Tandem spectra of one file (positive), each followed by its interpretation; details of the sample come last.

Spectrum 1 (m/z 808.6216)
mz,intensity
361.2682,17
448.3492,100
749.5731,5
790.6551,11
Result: Best ion formula, uncertain: C47H87NO7P+. Observed at 24.1 min.

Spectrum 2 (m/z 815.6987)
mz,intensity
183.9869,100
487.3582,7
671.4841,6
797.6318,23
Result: The ion is C47H96N2O6P+. A better scan would help confirm this. Observed at 25.0 min.

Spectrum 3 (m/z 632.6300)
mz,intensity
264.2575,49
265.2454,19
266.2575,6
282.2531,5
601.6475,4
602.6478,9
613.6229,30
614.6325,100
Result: The ion is C42H82NO2+. A better scan would help confirm this. Some main peaks are unassigned, so the spectrum may be mixed. Observed at 24.5 min.

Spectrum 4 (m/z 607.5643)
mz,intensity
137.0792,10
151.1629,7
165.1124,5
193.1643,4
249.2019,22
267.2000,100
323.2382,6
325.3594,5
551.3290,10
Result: Best ion formula, uncertain: C39H75O4+. A better scan would help confirm this. Observed at 25.0 min.

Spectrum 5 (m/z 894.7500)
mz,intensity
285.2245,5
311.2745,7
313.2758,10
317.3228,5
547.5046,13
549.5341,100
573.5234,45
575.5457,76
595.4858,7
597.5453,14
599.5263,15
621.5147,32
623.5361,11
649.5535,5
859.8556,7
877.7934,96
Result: Best ion formula, uncertain: C57H100NO6+. Observed at 26.8 min.

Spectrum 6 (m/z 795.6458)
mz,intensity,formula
491.4976,5,
493.4960,12,C33H65O2+
513.4330,40,
515.4843,100,C35H63O2+
516.5023,10,
519.4135,5,
539.5036,14,C34H67O4+
541.4882,49,
545.5384,5,
567.5112,42,
568.5411,6,
569.5262,30,C37H70NaO2+
573.5879,6,
595.5418,53,C39H72NaO2+
596.5137,6,
597.5626,16,C41H73O2+ (C8H15NaO4 lost)
601.5922,4,C41H77O2+ (C8H11NaO4 lost)
623.5847,34,
Result: C49H88NaO6+; most likely C49H88O6 as [M+Na]+. No structure assigned. Likely class: Glycerolipids. A better scan would help confirm this. Observed at 26.1 min.

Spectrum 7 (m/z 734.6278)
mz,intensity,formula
437.3689,20,
439.3633,6,
461.3584,25,
573.5519,5,
575.5250,100,C34H71O6+ (C11H13N lost)
717.5598,12,
Result: Best ion formula, uncertain: C45H84NO6+. Observed at 25.1 min.

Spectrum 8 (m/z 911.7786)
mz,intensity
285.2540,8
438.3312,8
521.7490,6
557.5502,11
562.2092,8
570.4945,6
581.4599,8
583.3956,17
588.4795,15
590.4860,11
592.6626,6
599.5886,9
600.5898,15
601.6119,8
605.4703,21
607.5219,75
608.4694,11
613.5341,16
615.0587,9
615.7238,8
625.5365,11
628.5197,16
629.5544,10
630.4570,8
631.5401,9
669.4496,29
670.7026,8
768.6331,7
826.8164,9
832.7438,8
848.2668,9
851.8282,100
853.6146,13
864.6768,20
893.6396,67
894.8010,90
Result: Best ion formula, uncertain: C57H103N2O6+. Another ion of the same compound would help confirm this. Observed at 26.8 min.

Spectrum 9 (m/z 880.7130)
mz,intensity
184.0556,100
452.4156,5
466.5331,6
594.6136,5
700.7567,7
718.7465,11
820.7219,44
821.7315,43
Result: Best ion formula, uncertain: C52H99NO7P+. Observed at 25.1 min.

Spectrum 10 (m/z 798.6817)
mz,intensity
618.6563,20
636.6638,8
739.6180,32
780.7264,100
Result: The ion is C47H92NO8+. A better scan would help confirm this. Some main peaks are unassigned, so the spectrum may be mixed. Observed at 24.0 min.

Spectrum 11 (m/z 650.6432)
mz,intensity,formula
266.2842,21,C18H36N+
284.2949,41,C18H38NO+
302.3055,8,C18H40NO2+
614.6241,7,C42H80NO+ (2 H2O lost)
632.6342,100,C42H82NO2+ (H2O lost)
650.6452,9,C42H84NO3+ (precursor)
Result: Tentatively the lipid Cer 42:1;O2 (C42H83NO3, [M+H]+). Observed at 24.8 min.

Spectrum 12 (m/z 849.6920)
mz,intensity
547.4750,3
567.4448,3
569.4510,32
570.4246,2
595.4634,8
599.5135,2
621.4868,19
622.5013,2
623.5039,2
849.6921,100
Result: The ion is C53H94NaO6+. A better scan would help confirm this. Observed at 26.7 min.

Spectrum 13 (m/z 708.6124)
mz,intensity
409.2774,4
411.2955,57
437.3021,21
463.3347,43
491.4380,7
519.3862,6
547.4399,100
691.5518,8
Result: The ion is C43H82NO6+. A better scan would help confirm this. Some main peaks are unassigned, so the spectrum may be mixed. Observed at 24.6 min.

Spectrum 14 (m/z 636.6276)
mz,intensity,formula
300.2783,8,
581.1927,25,
592.4273,4,
601.4140,9,
618.6172,100,C41H80NO2+ (H2O lost)
619.4746,17,
Result: C41H82NO3+; most likely C41H81NO3 as [M+H]+. No structure assigned. Likely class: Sphingolipids. Observed at 25.0 min.
Possible structures for C41H81NO3 [M+H]+ (probability): CCCCCCCCCCCCCCCCCCN(CCCCCCCCCCCCCCCCCC)C(=O)CCCC(=O)O 0.05; something else 0.95

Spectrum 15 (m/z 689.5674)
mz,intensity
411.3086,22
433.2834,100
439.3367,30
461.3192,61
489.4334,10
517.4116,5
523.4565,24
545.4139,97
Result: The ion is C41H78NaO6+. A better scan would help confirm this. Observed at 25.2 min.

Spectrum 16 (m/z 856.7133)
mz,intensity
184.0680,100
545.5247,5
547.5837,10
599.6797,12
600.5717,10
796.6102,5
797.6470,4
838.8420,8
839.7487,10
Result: Best ion formula, uncertain: C50H99NO7P+. Observed at 25.2 min.

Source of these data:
Organism: Homo sapiens
MS platform: LTQ Velos ETD
Study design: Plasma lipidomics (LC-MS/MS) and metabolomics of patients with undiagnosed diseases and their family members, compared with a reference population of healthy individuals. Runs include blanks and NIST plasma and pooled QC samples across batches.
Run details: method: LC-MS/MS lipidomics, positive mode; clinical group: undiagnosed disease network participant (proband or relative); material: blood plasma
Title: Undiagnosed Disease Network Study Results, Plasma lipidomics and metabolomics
